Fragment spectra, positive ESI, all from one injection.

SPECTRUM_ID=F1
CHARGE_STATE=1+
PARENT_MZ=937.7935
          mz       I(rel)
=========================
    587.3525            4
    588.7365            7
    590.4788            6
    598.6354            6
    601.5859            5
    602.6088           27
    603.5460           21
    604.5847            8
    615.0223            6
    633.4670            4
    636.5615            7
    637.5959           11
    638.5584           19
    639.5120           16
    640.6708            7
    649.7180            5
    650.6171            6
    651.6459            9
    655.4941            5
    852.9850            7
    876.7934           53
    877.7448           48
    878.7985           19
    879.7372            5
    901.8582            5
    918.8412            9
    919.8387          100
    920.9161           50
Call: Tentative composition C59H105N2O6+. This ion alone may not settle the call. RT 1605 s.

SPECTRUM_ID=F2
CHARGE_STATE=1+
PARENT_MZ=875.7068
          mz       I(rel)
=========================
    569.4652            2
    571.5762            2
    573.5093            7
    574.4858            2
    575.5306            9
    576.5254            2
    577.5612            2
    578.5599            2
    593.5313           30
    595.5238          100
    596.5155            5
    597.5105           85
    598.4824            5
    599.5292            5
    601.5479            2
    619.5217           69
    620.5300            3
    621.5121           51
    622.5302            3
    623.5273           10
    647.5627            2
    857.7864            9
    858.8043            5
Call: C55H96NaO6+; most likely C55H96O6 as [M+Na]+. No structure assigned. Class: Glycerolipids. A better scan would help confirm this. RT 1603 s.
Peaks:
  597.5105: C36H69O6+
  595.5238: C35H72NaO5+
  593.5313: C41H69O2+
  573.5093: C34H69O6+

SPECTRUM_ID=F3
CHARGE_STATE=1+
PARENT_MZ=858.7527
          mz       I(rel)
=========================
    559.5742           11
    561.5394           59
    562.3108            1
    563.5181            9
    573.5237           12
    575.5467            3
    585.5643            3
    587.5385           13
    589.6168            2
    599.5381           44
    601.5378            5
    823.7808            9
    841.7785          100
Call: Tentative composition C54H100NO6+. Some main peaks are unassigned, so the spectrum may be mixed. RT 1612 s.

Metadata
Sample origin: Homo sapiens
Study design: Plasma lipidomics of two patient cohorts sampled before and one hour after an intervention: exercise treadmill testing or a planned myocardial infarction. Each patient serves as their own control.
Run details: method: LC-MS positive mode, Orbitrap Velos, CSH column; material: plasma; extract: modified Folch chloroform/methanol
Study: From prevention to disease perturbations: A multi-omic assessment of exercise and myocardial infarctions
